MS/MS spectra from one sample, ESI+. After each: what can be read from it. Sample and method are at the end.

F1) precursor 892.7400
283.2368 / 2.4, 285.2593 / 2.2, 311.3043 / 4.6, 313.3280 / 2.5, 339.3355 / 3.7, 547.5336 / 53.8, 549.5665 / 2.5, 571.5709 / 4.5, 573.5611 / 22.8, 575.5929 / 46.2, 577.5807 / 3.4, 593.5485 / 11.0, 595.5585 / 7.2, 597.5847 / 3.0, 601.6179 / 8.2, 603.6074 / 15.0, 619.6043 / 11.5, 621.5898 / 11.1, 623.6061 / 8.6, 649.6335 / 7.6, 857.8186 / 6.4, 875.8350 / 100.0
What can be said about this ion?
Tentative composition C57H98NO6+. A better scan would help confirm this. Elutes at 26.6 min.

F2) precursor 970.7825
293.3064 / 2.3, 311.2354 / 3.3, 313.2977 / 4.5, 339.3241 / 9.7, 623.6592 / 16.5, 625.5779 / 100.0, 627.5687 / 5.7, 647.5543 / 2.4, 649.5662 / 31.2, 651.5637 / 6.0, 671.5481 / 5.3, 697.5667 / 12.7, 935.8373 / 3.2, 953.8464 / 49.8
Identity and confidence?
Tentative composition C63H104NO6+. Elutes at 26.8 min.

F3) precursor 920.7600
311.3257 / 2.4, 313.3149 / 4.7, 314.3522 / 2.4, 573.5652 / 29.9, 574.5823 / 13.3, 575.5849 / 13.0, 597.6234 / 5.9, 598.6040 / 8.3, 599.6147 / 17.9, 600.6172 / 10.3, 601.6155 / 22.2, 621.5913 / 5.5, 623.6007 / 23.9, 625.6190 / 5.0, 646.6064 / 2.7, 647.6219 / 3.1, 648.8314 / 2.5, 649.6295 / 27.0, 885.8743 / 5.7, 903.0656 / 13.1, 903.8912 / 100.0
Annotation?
Tentative composition C59H100NO6+. The selected precursor is its M+2 isotope peak. Elutes at 26.7 min.

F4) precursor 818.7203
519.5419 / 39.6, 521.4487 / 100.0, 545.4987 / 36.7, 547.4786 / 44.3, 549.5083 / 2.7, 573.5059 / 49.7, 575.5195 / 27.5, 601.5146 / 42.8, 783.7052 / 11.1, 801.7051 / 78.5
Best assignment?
The ion is C51H96NO6+. Elutes at 26.7 min.

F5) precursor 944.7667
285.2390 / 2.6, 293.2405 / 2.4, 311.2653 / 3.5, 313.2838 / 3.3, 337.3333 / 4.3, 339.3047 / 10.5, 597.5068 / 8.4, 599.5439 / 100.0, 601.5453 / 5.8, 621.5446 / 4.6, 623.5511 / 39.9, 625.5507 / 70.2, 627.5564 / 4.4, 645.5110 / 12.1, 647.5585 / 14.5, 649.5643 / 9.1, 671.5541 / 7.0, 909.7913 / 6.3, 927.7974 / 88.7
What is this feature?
Tentative composition C61H102NO6+. Elutes at 26.6 min.

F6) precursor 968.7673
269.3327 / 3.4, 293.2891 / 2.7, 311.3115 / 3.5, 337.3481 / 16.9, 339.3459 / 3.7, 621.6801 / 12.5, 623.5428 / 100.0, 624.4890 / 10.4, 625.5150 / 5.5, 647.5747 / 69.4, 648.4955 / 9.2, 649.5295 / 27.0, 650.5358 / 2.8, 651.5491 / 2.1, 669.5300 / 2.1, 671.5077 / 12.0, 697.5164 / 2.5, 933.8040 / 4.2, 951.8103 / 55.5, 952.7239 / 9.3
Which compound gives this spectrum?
Tentative composition C63H102NO6+. Likely class: Glycerolipids. Elutes at 26.4 min.
Peak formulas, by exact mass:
623.5428 = C45H69N+•
624.4890 = C44H64O2+•
625.5150 = C41H69O4+
647.5747 = C45H75O2+
648.4955 = C42H66NO4+
671.5077 = C41H69NO6+•

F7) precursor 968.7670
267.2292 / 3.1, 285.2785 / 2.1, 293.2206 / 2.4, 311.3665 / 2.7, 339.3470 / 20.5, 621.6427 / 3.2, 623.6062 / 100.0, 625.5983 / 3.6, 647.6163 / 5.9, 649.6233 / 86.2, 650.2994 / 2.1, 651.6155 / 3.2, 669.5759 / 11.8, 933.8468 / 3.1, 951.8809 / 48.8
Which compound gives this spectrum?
Tentative composition C63H102NO6+. A better scan would help confirm this. Elutes at 26.5 min.

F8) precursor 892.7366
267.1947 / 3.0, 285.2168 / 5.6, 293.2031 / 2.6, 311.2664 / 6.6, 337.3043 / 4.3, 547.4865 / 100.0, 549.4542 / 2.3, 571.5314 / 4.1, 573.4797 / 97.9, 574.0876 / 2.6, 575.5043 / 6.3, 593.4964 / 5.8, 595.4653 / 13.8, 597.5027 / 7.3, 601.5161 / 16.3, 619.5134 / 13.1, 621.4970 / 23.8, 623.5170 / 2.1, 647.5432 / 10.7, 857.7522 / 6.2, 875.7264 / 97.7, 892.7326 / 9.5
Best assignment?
The ion is C57H98NO6+. Elutes at 26.4 min.

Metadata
Organism or sample type: Homo sapiens
Instrument: LTQ Velos ETD
Clinical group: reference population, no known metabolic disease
Method: LC-MS/MS lipidomics positive mode
Material: blood plasma
Data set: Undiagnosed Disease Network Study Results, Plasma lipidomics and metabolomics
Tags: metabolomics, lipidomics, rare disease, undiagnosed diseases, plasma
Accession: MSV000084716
